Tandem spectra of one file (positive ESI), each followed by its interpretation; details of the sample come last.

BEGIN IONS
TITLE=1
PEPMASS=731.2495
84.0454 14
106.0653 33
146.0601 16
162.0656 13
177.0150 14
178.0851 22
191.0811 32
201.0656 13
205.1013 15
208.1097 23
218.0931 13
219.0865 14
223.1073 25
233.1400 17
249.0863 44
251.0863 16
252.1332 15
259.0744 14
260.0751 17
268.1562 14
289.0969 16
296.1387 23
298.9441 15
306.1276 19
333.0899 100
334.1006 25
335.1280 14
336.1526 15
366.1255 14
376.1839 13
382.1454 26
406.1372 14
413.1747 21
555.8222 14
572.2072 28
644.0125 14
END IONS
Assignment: Small ions: 106.0653 C7H8N+, 84.0454 C4H6NO+. Formula: undetermined. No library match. Elutes at 264 s.

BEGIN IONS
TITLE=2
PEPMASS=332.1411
69.0042 24
92.0587 19
98.9878 18 C4FO2+
105.0336 100
109.0407 21
110.0706 20 C5H8N3+
117.0541 18 C5H9O3+
136.0641 28
143.0582 19
143.0868 18 C8H12FO+
149.0614 69 C6H10FO3+
155.1068 26 C9H15O2+
163.0617 24 C9H9NO2+•
166.0529 21
174.0705 19 C11H9FN+
175.0764 18
186.0653 22 C10H8N3O+
189.0437 30
190.0775 19 C10H9FN3+
192.0532 20 C9H8N2O3+•
197.0495 20 C12H6FN2+
199.1535 19
201.0629 20
203.0579 42 C11H9NO3+•
204.0656 19 C11H10NO3+
205.0724 37 C11H11NO3+•
231.0557 52 C12H8FN2O2+
231.0957 25
233.1036 22 C13H15NO3+•
233.1886 20
245.1065 77 C17H13N2+
245.1622 18
268.1433 19 C16H18N3O+
289.1650 33
295.1413 18
332.1400 41 precursor
END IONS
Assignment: Likely formula C17H18FN3O3 ([M+H]+, ion C17H19FN3O3+). Likely class: Quinolines and derivatives. Elutes at 205 s.

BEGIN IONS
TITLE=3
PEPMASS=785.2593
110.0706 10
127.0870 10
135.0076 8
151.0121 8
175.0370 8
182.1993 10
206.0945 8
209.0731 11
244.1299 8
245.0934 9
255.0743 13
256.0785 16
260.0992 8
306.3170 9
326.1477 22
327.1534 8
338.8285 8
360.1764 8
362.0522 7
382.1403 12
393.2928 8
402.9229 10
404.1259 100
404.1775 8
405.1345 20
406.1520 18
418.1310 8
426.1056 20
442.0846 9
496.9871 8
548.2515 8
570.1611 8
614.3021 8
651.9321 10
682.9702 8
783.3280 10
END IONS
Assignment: Small ions: 127.0870 C6H11N2O+, 110.0706 C5H8N3+. Formula: undetermined. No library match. Elutes at 209 s.

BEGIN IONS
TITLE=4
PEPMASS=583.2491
80.9508 7
101.1034 7
142.9489 5
182.9941 4
207.1260 5
226.0856 6
247.1051 7
258.2207 6
264.1576 5
271.1955 4
273.0253 4 C10H9O9+
298.7106 5
301.1342 6
303.1186 100
304.1228 26
304.1609 5
305.1285 12
314.2303 4
316.9035 4
318.1965 7
320.2672 7
321.1414 7
329.2407 4
331.2095 5
333.0789 4 C11H18NaO10+
344.1513 5
345.2216 5 C25H29O+
360.8935 4
376.1649 4
438.1820 6
443.1186 6
449.0595 4
451.8948 5
461.8928 6
491.2030 4
540.3718 4
END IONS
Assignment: Ion formula probably C30H40NaO10+. This scan alone may not settle the call. Elutes at 260 s.

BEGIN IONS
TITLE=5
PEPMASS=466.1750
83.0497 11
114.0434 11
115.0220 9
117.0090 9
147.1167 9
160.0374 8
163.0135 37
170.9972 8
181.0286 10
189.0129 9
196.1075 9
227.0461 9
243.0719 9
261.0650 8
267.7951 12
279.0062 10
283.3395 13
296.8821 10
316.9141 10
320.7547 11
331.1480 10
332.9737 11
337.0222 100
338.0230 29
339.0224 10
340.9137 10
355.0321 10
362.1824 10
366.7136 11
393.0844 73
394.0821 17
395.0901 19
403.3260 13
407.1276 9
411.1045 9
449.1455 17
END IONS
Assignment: Tentative formulas, best first: C28H24N3O4+ (54% of fragment height). Top candidate: [M+H]+ of C28H23N3O4. Assuming C28H24N3O4+: assigned ions: 407.1276 C27H19O4+, 394.0821 C23H12N3O4+, 393.0844 C24H13N2O4+, 331.1480 C26H19+, 261.0650 C16H9N2O2+, 227.0461 C12H7N2O3+, 196.1075 C9H14N3O2+, 147.1167 C11H15+, 83.0497 C5H7O+. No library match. Elutes at 330 s.

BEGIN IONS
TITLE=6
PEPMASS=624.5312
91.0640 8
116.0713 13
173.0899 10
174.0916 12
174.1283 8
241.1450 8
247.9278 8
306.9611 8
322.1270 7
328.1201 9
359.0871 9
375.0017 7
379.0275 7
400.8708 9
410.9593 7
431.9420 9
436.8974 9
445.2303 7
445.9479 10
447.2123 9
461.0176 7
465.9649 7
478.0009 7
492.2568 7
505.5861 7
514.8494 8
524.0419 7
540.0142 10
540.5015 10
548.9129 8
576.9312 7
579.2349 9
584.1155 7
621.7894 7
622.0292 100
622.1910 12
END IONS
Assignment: Small ions: 174.1283 C12H16N+, 116.0713 C5H10NO2+. Formula: undetermined. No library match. Elutes at 247 s.

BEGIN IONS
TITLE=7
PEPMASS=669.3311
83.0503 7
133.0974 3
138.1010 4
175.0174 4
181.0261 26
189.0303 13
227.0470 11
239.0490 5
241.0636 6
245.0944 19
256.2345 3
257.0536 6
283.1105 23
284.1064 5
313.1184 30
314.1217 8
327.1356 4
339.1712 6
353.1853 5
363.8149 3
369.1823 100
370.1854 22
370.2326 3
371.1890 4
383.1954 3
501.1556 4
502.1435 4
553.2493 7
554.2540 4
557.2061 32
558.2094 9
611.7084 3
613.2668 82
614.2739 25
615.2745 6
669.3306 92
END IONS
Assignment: Mass differences fit C4H8 to 613.2668. Small ions: 83.0503 C5H7O+. Tentative formulas, best first: C41H46N2NaO5+ (100% of fragment height). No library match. Elutes at 514 s.

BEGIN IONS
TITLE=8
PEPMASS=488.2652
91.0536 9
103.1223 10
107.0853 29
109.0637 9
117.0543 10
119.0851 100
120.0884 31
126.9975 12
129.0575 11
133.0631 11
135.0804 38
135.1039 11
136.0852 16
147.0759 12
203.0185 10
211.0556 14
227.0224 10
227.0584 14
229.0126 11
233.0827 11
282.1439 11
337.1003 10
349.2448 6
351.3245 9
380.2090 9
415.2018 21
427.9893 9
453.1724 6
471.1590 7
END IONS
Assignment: Small ions: 147.0759 C5H11N2O3+, 119.0851 C9H11+, 117.0543 C5H9O3+, 107.0853 C8H11+, 103.1223 C5H15N2+, 91.0536 C7H7+. Formula: undetermined. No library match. Elutes at 366 s.

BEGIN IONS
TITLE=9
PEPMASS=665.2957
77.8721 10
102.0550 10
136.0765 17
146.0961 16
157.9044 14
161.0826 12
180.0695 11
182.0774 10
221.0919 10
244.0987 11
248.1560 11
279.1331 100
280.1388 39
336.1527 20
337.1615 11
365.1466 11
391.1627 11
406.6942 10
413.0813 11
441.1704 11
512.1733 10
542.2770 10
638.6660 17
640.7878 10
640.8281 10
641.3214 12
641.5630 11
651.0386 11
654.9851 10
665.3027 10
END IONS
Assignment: Small ions: 146.0961 C10H12N+, 136.0765 C8H10NO+, 102.0550 C4H8NO2+. Possible markers: 136.0765 (tyrosine immonium). Formula: undetermined. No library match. Elutes at 252 s.

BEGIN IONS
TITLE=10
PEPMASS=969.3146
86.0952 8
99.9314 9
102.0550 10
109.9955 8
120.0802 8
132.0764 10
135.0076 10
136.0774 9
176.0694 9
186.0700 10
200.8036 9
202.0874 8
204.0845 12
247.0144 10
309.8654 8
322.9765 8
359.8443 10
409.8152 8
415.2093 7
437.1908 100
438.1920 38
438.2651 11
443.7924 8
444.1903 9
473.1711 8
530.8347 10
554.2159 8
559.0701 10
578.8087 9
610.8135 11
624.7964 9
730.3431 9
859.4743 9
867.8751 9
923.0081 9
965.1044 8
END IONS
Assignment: Small ions: 120.0802 C8H10N+, 102.0550 C4H8NO2+. Formula: undetermined. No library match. Elutes at 373 s.

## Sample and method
Organism: Homo sapiens
Acquired on: maXis
Material: mouth rinse
Method: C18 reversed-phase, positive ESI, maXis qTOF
Data set: Cross Sectional CF Sputum Samples
Keywords: cystic fibrosis, sputum
Accession: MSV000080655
